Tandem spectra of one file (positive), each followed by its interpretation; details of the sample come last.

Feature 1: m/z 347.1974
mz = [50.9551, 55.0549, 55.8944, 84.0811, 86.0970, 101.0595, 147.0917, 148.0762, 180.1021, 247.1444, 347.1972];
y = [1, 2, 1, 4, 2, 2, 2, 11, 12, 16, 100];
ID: Ion formula probably C19H27N2O4+. RT = 166 s.
Peak assignments: 55.0549 C4H7+; 84.0811 C5H10N+; 86.0970 C5H12N+; 101.0595 C5H9O2+; 147.0917 C9H11N2+; 148.0762 C9H10NO+; 180.1021 C10H14NO2+; 247.1444 C14H19N2O2+; 347.1972 precursor

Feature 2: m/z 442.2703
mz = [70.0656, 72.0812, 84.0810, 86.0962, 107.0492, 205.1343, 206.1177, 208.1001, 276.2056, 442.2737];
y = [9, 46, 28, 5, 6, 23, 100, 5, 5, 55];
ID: Low-mass fragments fit 84.0810 C5H10N+, 72.0812 C4H10N+, 70.0656 C4H8N+. Tentative formulas, best first: C25H36N3O4+ (score 0.45, explains 100%). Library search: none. RT = 168 s

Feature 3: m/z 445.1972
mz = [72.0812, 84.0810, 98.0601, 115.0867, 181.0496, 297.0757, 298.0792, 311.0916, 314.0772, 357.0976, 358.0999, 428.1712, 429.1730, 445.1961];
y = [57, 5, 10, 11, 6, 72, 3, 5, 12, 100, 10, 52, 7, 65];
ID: Precursor loses NH3 to 428.1712. Tentative formulas, best first: C23H29N2O7+ (score 0.85, explains 89%). If C23H29N2O7+: assigned ions: 428.1712 C23H26NO7+, 357.0976 C19H17O7+, 311.0916 C18H15O5+, 297.0757 C17H13O5+, 181.0496 C9H9O4+, 115.0867 C5H11N2O+, 98.0601 C5H8NO+, 84.0810 C5H10N+, 72.0812 C4H10N+. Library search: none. RT = 168 s

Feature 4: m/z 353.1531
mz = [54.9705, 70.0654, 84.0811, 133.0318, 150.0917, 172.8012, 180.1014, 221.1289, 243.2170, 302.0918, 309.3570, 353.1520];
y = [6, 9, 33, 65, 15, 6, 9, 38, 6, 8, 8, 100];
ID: Low-mass fragments fit 150.0917 C9H12NO+, 84.0811 C5H10N+, 70.0654 C4H8N+. Tentative formulas, best first: C17H25N2O4S+ (score 0.32, explains 70%). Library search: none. RT = 168 s

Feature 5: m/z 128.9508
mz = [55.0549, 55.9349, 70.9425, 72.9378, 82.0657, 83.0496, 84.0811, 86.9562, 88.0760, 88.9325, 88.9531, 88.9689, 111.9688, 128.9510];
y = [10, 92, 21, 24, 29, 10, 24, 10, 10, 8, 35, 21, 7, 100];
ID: Reads as inorganic or metal-containing ion. RT = 169 s

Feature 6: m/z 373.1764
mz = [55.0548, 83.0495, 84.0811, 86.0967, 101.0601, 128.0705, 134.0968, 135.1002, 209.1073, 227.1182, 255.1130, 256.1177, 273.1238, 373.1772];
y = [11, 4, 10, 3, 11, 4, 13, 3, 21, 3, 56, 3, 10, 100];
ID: Low-mass fragments fit 134.0968 C9H12N+, 101.0601 C5H9O2+, 86.0967 C5H12N+, 84.0811 C5H10N+, 83.0495 C5H7O+, 55.0548 C4H7+. Tentative formulas, best first: C20H25N2O5+ (score 0.27, explains 85%). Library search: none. RT = 170 s

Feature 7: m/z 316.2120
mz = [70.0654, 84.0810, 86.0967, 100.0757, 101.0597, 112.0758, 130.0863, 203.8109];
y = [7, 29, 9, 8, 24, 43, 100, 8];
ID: Tentative formulas, best first: C16H30NO5+ (score 0.88, explains 93%). Top candidate: [M+H]+ of C16H29NO5. If C16H30NO5+: fragments: 130.0863 C6H12NO2+, 112.0758 C6H10NO+, 101.0597 C5H9O2+, 100.0757 C5H10NO+, 86.0967 C5H12N+, 84.0810 C5H10N+, 70.0654 C4H8N+. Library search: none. RT = 170 s

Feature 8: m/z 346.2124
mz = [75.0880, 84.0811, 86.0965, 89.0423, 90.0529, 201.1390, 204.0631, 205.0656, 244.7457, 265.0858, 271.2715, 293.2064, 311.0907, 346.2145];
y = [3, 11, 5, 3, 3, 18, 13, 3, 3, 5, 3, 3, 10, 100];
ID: Ion formula probably C19H28N3O3+. This ion alone may not settle the call. RT = 171 s

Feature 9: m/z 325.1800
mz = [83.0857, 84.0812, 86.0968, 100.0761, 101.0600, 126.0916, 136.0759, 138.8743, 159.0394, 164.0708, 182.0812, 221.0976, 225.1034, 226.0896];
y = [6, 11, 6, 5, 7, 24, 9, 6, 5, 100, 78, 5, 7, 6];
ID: Low-mass fragments fit 136.0759 C8H10NO+, 126.0916 C7H12NO+, 101.0600 C5H9O2+, 100.0761 C5H10NO+, 86.0968 C5H12N+, 84.0812 C5H10N+, 83.0857 C6H11+. No confident formula. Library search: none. RT = 171 s

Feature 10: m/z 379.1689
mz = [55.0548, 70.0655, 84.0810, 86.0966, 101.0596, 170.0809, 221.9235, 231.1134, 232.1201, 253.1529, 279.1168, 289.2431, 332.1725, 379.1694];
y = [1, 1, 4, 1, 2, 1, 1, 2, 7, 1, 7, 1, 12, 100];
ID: Low-mass fragments fit 86.0966 C5H12N+, 84.0810 C5H10N+, 70.0655 C4H8N+, 55.0548 C4H7+. Tentative formulas, best first: C19H27N2O4S+ (score 0.18, explains 82%). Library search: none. RT = 172 s

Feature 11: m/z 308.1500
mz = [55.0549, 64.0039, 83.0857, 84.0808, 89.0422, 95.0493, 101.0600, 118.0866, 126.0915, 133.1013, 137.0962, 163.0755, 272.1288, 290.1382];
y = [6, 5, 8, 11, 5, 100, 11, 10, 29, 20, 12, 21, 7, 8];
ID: Ion formula probably C16H22NO5+. RT = 172 s.
Peak assignments: 55.0549 C4H7+; 83.0857 C6H11+; 84.0808 C5H10N+; 95.0493 C6H7O+; 101.0600 C5H9O2+; 118.0866 C5H12NO2+; 126.0915 C7H12NO+; 133.1013 C10H13+; 137.0962 C9H13O+; 163.0755 C10H11O2+; 272.1288 C16H18NO3+ loss of 2 H2O; 290.1382 C16H20NO4+ loss of H2O

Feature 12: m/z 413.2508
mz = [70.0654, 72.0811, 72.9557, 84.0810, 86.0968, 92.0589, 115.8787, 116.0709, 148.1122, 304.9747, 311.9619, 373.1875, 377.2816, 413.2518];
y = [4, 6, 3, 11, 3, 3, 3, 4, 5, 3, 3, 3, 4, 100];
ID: Low-mass fragments fit 148.1122 C10H14N+, 116.0709 C5H10NO2+, 86.0968 C5H12N+, 84.0810 C5H10N+, 72.0811 C4H10N+, 70.0654 C4H8N+. No confident formula. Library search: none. RT = 173 s

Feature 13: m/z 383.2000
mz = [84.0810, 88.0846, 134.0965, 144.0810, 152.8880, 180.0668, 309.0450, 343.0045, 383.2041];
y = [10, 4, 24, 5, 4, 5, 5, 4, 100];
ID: Low-mass fragments fit 144.0810 C10H10N+, 134.0965 C9H12N+, 84.0810 C5H10N+. No confident formula. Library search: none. RT = 173 s

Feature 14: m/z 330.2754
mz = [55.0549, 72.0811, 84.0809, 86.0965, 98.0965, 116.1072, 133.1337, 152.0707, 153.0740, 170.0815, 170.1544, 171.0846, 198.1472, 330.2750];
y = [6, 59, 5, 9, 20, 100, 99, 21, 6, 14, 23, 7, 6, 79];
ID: Likely formula C17H35N3O3 ([M+H]+, ion C17H36N3O3+). Class: Carboxylic acids and derivatives. RT = 174 s.
Peak assignments: 55.0549 C4H7+; 72.0811 C4H10N+; 84.0809 C5H10N+; 86.0965 C5H12N+; 98.0965 C6H12N+; 116.1072 C6H14NO+; 133.1337 C6H17N2O+; 152.0707 C8H10NO2+; 170.0815 C8H12NO3+; 170.1544 C10H20NO+; 330.2750 precursor

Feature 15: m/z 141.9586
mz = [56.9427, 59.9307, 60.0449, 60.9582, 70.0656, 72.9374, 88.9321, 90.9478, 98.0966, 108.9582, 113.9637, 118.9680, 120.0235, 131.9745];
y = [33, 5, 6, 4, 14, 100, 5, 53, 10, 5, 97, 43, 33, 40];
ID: Reads as inorganic or metal-containing ion. RT = 175 s

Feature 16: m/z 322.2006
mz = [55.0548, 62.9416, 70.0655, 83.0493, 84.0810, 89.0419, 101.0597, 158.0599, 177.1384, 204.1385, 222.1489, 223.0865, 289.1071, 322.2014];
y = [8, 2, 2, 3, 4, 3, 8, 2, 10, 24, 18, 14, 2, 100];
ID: Ion formula probably C18H28NO4+. A better scan would help confirm this. RT = 177 s.
Peak assignments: 55.0548 C4H7+; 70.0655 C4H8N+; 83.0493 C5H7O+; 84.0810 C5H10N+; 101.0597 C5H9O2+; 158.0599 C10H8NO+; 204.1385 C13H18NO+; 222.1489 C13H20NO2+; 322.2014 precursor

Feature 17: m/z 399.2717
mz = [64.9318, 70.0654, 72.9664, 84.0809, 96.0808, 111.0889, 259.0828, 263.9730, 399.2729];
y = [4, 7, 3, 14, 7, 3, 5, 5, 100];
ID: Low-mass fragments fit 96.0808 C6H10N+, 84.0809 C5H10N+, 70.0654 C4H8N+. No confident formula. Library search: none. RT = 181 s

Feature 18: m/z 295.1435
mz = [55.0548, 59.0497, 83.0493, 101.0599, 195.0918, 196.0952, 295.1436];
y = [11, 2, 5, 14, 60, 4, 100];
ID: [M+H]+ of C18H18N2O2; best candidate, uncertain: 5-(2-phenylbenzimidazol-1-yl)pentanoic acid, O=C(O)CCCCn1c(-c2ccccc2)nc2ccccc21. RT = 181 s.
Structure candidates for C18H18N2O2 [M+H]+, most likely first: 5-(2-phenylbenzimidazol-1-yl)pentanoic acid, O=C(O)CCCCn1c(-c2ccccc2)nc2ccccc21, p=62%; 5-(acridin-9-ylamino)pentanoic acid, O=C(O)CCCCNc1c2ccccc2nc2ccccc12, p=3%; something else, p=35%
Peak assignments: 55.0548 C4H7+; 83.0493 C5H7O+; 101.0599 C5H9O2+; 195.0918 C13H11N2+; 295.1436 precursor

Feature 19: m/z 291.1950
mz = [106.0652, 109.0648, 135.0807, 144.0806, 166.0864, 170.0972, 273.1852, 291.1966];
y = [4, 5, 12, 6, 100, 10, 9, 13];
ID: Composition C18H27O3+; not identified further. A better scan would help confirm this. Some main peaks are unassigned, so the spectrum may be mixed. RT = 183 s

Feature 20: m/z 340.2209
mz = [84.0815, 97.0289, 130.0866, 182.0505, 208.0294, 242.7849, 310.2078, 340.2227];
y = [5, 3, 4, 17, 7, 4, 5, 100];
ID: Low-mass fragments fit 130.0866 C6H12NO2+, 97.0289 C5H5O2+, 84.0815 C5H10N+. No confident formula. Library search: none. RT = 183 s

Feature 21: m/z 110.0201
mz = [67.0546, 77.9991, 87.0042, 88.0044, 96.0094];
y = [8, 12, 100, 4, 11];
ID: Probably not a sample metabolite as such: magnesium adduct ion, MgC2H4N3O+. A better scan would help confirm this. RT = 184 s

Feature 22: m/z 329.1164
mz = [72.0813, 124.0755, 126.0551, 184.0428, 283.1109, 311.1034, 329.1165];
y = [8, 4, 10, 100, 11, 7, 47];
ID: Ion formula probably C14H21N2O5S+. RT = 184 s.
Peak assignments: 72.0813 C4H10N+; 124.0755 C7H10NO+; 126.0551 C6H8NO2+; 184.0428 C8H10NO2S+; 283.1109 C13H19N2O3S+ loss of CH2O2; 329.1165 precursor

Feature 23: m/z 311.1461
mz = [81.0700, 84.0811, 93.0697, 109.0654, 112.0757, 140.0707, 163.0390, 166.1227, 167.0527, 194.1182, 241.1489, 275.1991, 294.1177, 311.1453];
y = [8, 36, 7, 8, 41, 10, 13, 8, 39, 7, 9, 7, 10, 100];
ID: Low-mass fragments fit 109.0654 C7H9O+, 93.0697 C7H9+, 84.0811 C5H10N+, 81.0700 C6H9+. No confident formula. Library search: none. RT = 185 s

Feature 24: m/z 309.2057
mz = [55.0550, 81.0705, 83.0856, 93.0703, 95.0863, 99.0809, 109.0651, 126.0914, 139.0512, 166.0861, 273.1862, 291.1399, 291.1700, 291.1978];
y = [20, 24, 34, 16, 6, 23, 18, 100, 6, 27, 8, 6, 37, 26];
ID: Composition C18H29O4+; not identified further. A better scan would help confirm this. RT = 185 s

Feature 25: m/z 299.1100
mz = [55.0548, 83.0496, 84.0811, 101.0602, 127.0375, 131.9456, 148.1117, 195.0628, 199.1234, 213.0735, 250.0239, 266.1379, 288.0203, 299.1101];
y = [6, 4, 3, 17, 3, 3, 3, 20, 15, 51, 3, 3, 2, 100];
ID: [M+Na]+ of C12H20O7; best candidate, uncertain: 3R-[3R-(3R-Hydroxybutyryloxy)-butyryloxy)buteric acid, CC(O)CC(=O)OC(C)CC(=O)OC(C)CC(=O)O. RT = 185 s.
Structure candidates for C12H20O7 [M+Na]+, most likely first: 3R-[3R-(3R-Hydroxybutyryloxy)-butyryloxy)buteric acid, CC(O)CC(=O)OC(C)CC(=O)OC(C)CC(=O)O, p=64%; something else, p=36%
Peak assignments: 55.0548 C4H7+; 83.0496 C5H7O+; 101.0602 C5H9O2+; 127.0375 C4H8NaO3+; 195.0628 C8H12NaO4+; 213.0735 C8H14NaO5+ loss of C4H6O2; 299.1101 precursor

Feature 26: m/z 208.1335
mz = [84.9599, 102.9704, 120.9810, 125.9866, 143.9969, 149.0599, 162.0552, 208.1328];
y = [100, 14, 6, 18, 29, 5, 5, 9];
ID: Ion formula probably C12H18NO2+. Some main peaks are unassigned, so the spectrum may be mixed. RT = 186 s

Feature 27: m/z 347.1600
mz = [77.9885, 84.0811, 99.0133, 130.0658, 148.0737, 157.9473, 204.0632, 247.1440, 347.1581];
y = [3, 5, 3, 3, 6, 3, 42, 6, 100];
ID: Ion formula probably C16H24N2NaO5+. RT = 187 s.
Peak assignments: 84.0811 C5H10N+; 130.0658 C9H8N+; 148.0737 C7H11NNaO+; 204.0632 C9H11NNaO3+; 247.1440 C14H19N2O2+; 347.1581 precursor

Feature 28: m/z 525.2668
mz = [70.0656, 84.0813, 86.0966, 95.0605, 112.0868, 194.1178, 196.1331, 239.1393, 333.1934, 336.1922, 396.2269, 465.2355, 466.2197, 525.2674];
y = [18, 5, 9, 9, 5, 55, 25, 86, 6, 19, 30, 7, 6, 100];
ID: Precursor loses C5H7NO3 to 396.2269. Low-mass fragments fit 112.0868 C5H10N3+, 95.0605 C5H7N2+, 86.0966 C5H12N+, 84.0813 C5H10N+, 70.0656 C4H8N+. No confident formula. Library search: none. RT = 188 s

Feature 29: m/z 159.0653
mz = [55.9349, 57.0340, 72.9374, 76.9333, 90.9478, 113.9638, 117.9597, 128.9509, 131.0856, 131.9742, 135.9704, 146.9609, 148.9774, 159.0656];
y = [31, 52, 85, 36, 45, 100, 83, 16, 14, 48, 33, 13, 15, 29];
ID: Ion formula probably C7H11O4+. A better scan would help confirm this. Some main peaks are unassigned, so the spectrum may be mixed. RT = 188 s

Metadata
Source: Rattus norvegicus
MS platform: Q Exactive
Preparation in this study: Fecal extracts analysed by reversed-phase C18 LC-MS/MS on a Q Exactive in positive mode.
Material: feces
Treatment: control diet
Project: ONR Primary - Rat - fecal
Tags: ONR, Stool, metabolomics, sleep, GNPS
Accession: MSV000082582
